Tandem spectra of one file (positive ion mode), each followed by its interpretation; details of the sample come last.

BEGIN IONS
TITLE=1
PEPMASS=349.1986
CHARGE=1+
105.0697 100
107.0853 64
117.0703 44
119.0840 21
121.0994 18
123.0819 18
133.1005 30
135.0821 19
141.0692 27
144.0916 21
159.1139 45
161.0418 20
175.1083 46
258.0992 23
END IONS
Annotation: Small ions: 141.0692 C11H9+, 107.0853 C8H11+, 105.0697 C8H9+. RT = 7.3 min

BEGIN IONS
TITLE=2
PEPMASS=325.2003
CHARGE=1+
101.0588 35 C5H9O2+
105.0690 100 C8H9+
107.0490 71 C7H7O+
107.0849 91 C8H11+
109.1006 68 C8H13+
112.0495 30
119.0839 21
121.0629 23
123.0783 35
129.0717 26
131.0830 19
133.1006 33
135.0781 20
157.1003 32 C12H13+
END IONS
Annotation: Ion formula probably C18H29O5+. RT = 7.3 min

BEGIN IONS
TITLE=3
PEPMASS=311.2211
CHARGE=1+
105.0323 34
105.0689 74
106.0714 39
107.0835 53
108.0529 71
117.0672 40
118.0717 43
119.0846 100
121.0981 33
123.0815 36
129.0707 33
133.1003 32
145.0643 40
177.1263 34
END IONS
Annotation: Ion formula probably C18H31O4+. Some main peaks are unassigned, so the spectrum may be mixed. RT = 8.2 min

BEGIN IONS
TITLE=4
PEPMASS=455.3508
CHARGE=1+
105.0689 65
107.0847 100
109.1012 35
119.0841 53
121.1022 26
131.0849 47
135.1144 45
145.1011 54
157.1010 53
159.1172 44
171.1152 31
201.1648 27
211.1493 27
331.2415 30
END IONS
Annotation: Ion formula C30H47O3+; adduct and structure open. RT = 10.3 min

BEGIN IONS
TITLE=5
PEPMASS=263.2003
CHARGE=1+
103.0524 6
105.0696 100 C8H9+
107.0852 12 C8H11+
109.0986 7
117.0669 10
119.0850 37 C9H11+
127.0562 6
129.0690 15 C10H9+
130.0773 22 C10H10+•
131.0859 11
143.0848 9 C11H11+
145.0990 10
157.0998 9
169.0988 7
END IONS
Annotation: Ion formula C17H27O2+; adduct and structure open. A better scan would help confirm this. RT = 10.4 min

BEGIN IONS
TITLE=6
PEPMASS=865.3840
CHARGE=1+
103.0766 4
109.1010 12 C8H13+
123.1168 4
125.1308 6
127.0388 7 C6H7O3+
127.0742 5 C7H11O2+
137.1350 5
145.0490 5 C6H9O4+
161.0593 4
177.0897 4 C11H13O2+
239.2365 21 C16H31O+
303.0494 100 C15H11O7+
369.0593 4 C19H13O8+
378.3080 5
END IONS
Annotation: Ion formula probably C43H61O18+. RT = 12.7 min

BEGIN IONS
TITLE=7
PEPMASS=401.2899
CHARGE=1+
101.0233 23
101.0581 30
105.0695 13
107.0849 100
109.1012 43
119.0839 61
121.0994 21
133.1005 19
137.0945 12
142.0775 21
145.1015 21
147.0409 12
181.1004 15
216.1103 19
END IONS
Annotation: Small ions: 109.1012 C8H13+, 107.0849 C8H11+, 105.0695 C8H9+, 101.0233 C4H5O3+. RT = 13.4 min

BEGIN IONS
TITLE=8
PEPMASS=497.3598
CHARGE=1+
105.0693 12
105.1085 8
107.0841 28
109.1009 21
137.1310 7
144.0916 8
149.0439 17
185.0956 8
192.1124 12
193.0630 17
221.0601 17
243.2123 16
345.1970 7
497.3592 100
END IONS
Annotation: Small ions: 149.0439 C5H9O5+, 109.1009 C8H13+, 105.0693 C8H9+. RT = 14.5 min

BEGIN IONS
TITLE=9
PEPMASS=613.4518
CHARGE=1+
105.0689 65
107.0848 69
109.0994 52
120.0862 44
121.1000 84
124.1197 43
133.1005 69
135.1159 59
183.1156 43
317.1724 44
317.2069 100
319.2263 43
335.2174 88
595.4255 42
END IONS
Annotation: Small ions: 135.1159 C10H15+, 107.0848 C8H11+, 105.0689 C8H9+. RT = 15.5 min

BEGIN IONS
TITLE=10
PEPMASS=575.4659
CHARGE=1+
105.0675 40
109.1005 77 C8H13+
111.0798 47 C7H11O+
119.0838 56
121.1026 85
123.1156 78 C9H15+
133.1007 43
135.0793 47 C9H11O+
135.1152 59 C10H15+
137.0946 50 C9H13O+
141.1273 82 C9H17O+
183.1161 40 C14H15+
183.1362 100 C11H19O2+
235.1449 50
END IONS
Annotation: Ion formula probably C36H63O5+. RT = 16.0 min

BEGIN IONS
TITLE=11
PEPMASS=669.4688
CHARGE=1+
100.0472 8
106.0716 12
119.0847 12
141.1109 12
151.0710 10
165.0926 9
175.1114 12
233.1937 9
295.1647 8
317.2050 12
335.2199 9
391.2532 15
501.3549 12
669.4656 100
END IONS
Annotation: Small ions: 119.0847 C9H11+. RT = 16.3 min

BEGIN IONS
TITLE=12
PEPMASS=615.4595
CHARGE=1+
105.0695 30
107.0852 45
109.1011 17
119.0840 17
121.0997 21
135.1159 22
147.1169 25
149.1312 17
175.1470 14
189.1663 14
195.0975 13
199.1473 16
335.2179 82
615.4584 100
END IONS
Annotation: Small ions: 149.1312 C11H17+, 135.1159 C10H15+, 109.1011 C8H13+, 107.0852 C8H11+, 105.0695 C8H9+. RT = 16.5 min

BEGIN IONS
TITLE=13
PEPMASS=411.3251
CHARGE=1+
103.0558 14
105.0695 14 C8H9+
107.0863 54
109.0650 49 C7H9O+
121.0995 28
131.0820 12
133.1015 35
137.0588 100 C8H9O2+
143.0849 25 C11H11+
149.1313 17 C11H17+
173.0934 42
177.0895 18 C11H13O2+
189.0887 12
253.1566 14 C18H21O+
END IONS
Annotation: Ion C28H43O2+, likely [M+H]+ of C28H42O2; structure open. RT = 16.5 min.
Chance of each structure for C28H42O2 [M+H]+: CC(C)C(C)C=CC(C)C1CCC2C3=C(CCC21C)C1(C)CCC(O)CC1=CC3=O: 13%; C=C(CCC(C)C1CCC2C3CCC4=CC(O)=CC(=O)C4(C)C3CCC12C)C(C)C: 4%; other: 83%

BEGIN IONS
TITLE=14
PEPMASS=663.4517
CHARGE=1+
101.0584 4
143.0847 5 C11H11+
154.0387 6
177.1631 4 C13H21+
181.0820 4
189.0487 5
195.1033 4
255.2291 4
327.0747 13
383.1388 27 C22H24O4P+
439.2009 65 C26H32O4P+
495.2633 100 C30H40O4P+
551.3267 17 C34H48O4P+
607.3846 8
END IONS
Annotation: [M+H]+ of C42H63O4P; probably Tris(2,4-di-tert-butylphenyl)phosphate, CC(C)(C)c1ccc(OP(=O)(Oc2ccc(C(C)(C)C)cc2C(C)(C)C)Oc2ccc(C(C)(C)C)cc2C(C)(C)C)c(C(C)(C)C)c1 or a near isomer. Likely class: Organic phosphoric acids and derivatives. RT = 21.7 min.
Chance of each structure for C42H63O4P [M+H]+: Tris(2,4-di-tert-butylphenyl)phosphate, CC(C)(C)c1ccc(OP(=O)(Oc2ccc(C(C)(C)C)cc2C(C)(C)C)Oc2ccc(C(C)(C)C)cc2C(C)(C)C)c(C(C)(C)C)c1: 29%; tris(3,5-ditert-butylphenyl) phosphate, CC(C)(C)c1cc(OP(=O)(Oc2cc(C(C)(C)C)cc(C(C)(C)C)c2)Oc2cc(C(C)(C)C)cc(C(C)(C)C)c2)cc(C(C)(C)C)c1: 5%; tris[2-(2,4,4-trimethylpentan-2-yl)phenyl] phosphate, CC(C)(C)CC(C)(C)c1ccccc1OP(=O)(Oc1ccccc1C(C)(C)CC(C)(C)C)Oc1ccccc1C(C)(C)CC(C)(C)C: 5%; other: 61%

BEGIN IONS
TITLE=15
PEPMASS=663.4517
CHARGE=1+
122.1030 7
129.0990 7
135.1143 7
149.1311 4 C11H17+
239.1024 3
292.1851 3
327.0828 4
331.1911 5
361.3162 4
383.1364 16
439.2007 59 C26H32O4P+
495.2645 100 C30H40O4P+
551.3277 17 C34H48O4P+
607.3765 7
END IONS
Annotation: [M+H]+ of C42H63O4P, probably Tris(2,4-di-tert-butylphenyl)phosphate, CC(C)(C)c1ccc(OP(=O)(Oc2ccc(C(C)(C)C)cc2C(C)(C)C)Oc2ccc(C(C)(C)C)cc2C(C)(C)C)c(C(C)(C)C)c1. A better scan would help confirm this. RT = 25.4 min.
Chance of each structure for C42H63O4P [M+H]+: Tris(2,4-di-tert-butylphenyl)phosphate, CC(C)(C)c1ccc(OP(=O)(Oc2ccc(C(C)(C)C)cc2C(C)(C)C)Oc2ccc(C(C)(C)C)cc2C(C)(C)C)c(C(C)(C)C)c1: 74%; tris(3,5-ditert-butylphenyl) phosphate, CC(C)(C)c1cc(OP(=O)(Oc2cc(C(C)(C)C)cc(C(C)(C)C)c2)Oc2cc(C(C)(C)C)cc(C(C)(C)C)c2)cc(C(C)(C)C)c1: 4%; other: 22%

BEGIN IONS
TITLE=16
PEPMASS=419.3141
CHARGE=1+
107.0847 11 C8H11+
109.0648 7 C7H9O+
111.0780 8
121.0286 20 C7H5O2+
123.0819 4
135.1142 7
149.0224 100 C8H5O3+
184.0341 3
END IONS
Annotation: [M+H]+ of C26H42O4; probably Diisononyl phthalate, CC(C)CCCCCCOC(=O)c1ccccc1C(=O)OCCCCCCC(C)C or a near isomer. Likely class: Benzene and substituted derivatives. RT = 26.2 min.
Chance of each structure for C26H42O4 [M+H]+: Diisononyl phthalate, CC(C)CCCCCCOC(=O)c1ccccc1C(=O)OCCCCCCC(C)C: 29%; Dinonyl phthalate, CCCCCCCCCOC(=O)c1ccccc1C(=O)OCCCCCCCCC: 8%; Octyl decyl phthalate, CCCCCCCCCCOC(=O)c1ccccc1C(=O)OCCCCCCCC: 6%; 2-O-(5-methylhexyl) 1-O-undecyl benzene-1,2-dicarboxylate, CCCCCCCCCCCOC(=O)c1ccccc1C(=O)OCCCCC(C)C: 4%; bis(2,6-dimethylheptan-2-yl) benzene-1,2-dicarboxylate, CC(C)CCCC(C)(C)OC(=O)c1ccccc1C(=O)OC(C)(C)CCCC(C)C: 3%; other: 50%

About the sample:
Organism: Oldenlandia diffusa
Mass spectrometer: 6545 Q-TOF LC/MS
Preparation in this study: 50% ethanol extract; LC-Q-TOF (Agilent 6545), positive ion mode, data-dependent acquisition.
Study design: Herbal medicine extract of Oldenlandia diffusa (BHSSC) was prepared with 50% ethanol and profiled by LC-Q-TOF in positive ion mode. Five replicate data-dependent acquisition runs are provided with no comparison groups.
Material: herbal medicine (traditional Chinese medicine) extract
Extract: 50% ethanol
Data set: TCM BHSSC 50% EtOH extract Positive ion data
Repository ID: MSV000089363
